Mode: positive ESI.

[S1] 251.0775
strong (>30%): 137.0457 [C5H5N4O+]
medium (5-30%): 56.9655 70.0657 [C4H8N+] 72.0813 84.0448 [C4H6NO+] 84.0812 86.0968 110.0714 [C5H8N3+] 129.1022 136.0618 222.0434
weak (<5%): 85.0288 [C4H5O2+] 120.0809 [C8H10N+] 126.0549 [C6H8NO2+]
-> Ion formula probably C10H11N4O4+. (p = 0.73). It comes off at 0.6 min.
Candidates, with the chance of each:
- Inosine, O=c1nc[nH]c2c1ncn2C1OC(CO)C(O)C1O as [M+H-H2O]+: 22%
- O=c1[nH]cnc2c1ncn2C1OC(CO)=CC1O as [M+H]+: 9%
- O=c1[nH]cnc2c1ncn2C1OC(CO)C2OC21 as [M+H]+: 5%
- O=c1[nH]cnc2c1ncn2C1C=C(O)C(CO)O1 as [M+H]+ (in silico): 4%
- 2-[(1R)-2-oxo-1-(6-oxo-1H-purin-9-yl)ethoxy]propanal, CC(C=O)OC(C=O)n1cnc2c(=O)[nH]cnc21 as [M+H]+: 3%
- none of these: 57%

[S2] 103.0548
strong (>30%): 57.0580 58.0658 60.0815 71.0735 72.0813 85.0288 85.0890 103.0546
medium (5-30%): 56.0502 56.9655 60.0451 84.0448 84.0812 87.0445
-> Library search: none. No formula scored well. It comes off at 0.7 min.

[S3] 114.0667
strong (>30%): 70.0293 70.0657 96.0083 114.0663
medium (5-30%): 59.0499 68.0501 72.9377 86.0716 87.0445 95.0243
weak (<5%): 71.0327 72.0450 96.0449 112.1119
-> Ion formula probably C4H8N3O+. It comes off at 0.7 min.

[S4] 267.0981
strong (>30%): 70.0657 [C4H8N+] 72.0813 [C4H10N+] 84.0812 [C5H10N+] 120.0445 [C7H6NO+]
medium (5-30%): 55.0549 [C4H7+] 60.0451 [C2H6NO+] 69.0704 [C5H9+] 84.0448 [C4H6NO+] 86.0968 110.0714 120.0808 [C8H10N+] 129.1022 136.0617 [C4H10NO4+] 137.0457 [C4H9O5+]
-> Likely Aminobenzoyl-glutamate, Nc1ccc(C(=O)NC(CCC(=O)O)C(=O)O)cc1 (C12H14N2O5, [M+H]+). Likely class: Carboxylic acids and derivatives. (p = 0.71). It comes off at 0.7 min.
Candidates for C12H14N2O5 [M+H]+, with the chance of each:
- Aminobenzoyl-glutamate, Nc1ccc(C(=O)NC(CCC(=O)O)C(=O)O)cc1: 71%
- none of these: 29%

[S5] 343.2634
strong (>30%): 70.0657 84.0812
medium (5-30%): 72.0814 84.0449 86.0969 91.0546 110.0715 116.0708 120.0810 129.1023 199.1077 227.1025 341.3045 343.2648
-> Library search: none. No formula scored well. Small ions: 120.0810 C8H10N+, 116.0708 C5H10NO2+, 91.0546 C7H7+, 86.0969 C5H12N+, 84.0812 C5H10N+, 84.0449 C4H6NO+, 72.0814 C4H10N+, 70.0657 C4H8N+. Often a marker: 86.0969 (leucine or isoleucine immonium), 84.0812 (lysine or pipecolate immonium), 84.0449 (glutamate or glutamine fragment); isomers are possible. It comes off at 0.7 min.

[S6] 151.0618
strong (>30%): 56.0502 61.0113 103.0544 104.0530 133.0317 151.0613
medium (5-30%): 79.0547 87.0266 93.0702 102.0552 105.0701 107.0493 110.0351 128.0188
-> Composition C6H7N4O+; not identified further. It comes off at 0.7 min.

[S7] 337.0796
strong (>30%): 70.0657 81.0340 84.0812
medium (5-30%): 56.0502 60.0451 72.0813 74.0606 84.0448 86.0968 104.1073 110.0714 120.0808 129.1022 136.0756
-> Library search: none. Candidate ion formulas, none certain: C11H18N2O8P+ (92% of fragment height). Small ions: 120.0808 C8H10N+, 110.0714 C5H8N3+, 104.1073 C5H14NO+, 86.0968 C5H12N+, 84.0812 C5H10N+, 84.0448 C4H6NO+, 81.0340 C5H5O+, 74.0606 C3H8NO+, 72.0813 C4H10N+, 70.0657 C4H8N+, 60.0451 C2H6NO+, 56.0502 C3H6N+. Often a marker: 110.0714 (histidine immonium), 104.1073 (choline), 86.0968 (leucine or isoleucine immonium); isomers are possible. It comes off at 0.6 min.

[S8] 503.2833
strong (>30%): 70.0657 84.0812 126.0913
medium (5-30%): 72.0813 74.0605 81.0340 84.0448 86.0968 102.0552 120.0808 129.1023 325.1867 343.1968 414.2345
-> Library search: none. No formula scored well. Small ions: 120.0808 C8H10N+, 102.0552 C4H8NO2+, 86.0968 C5H12N+, 84.0812 C5H10N+, 84.0448 C4H6NO+, 81.0340 C5H5O+, 74.0605 C3H8NO+, 72.0813 C4H10N+, 70.0657 C4H8N+. Often a marker: 86.0968 (leucine or isoleucine immonium), 84.0812 (lysine or pipecolate immonium), 84.0448 (glutamate or glutamine fragment); isomers are possible. It comes off at 0.7 min.

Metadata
Species: Mus musculus
Acquired on: Q Exactive Plus
Study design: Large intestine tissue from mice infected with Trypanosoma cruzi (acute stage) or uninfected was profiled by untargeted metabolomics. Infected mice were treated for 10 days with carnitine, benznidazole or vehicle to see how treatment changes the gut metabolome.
Intestine segment position: A
Time: 10 days of treatment
Treatment: carnitine
Health: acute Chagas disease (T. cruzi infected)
Material: large intestine tissue
Project: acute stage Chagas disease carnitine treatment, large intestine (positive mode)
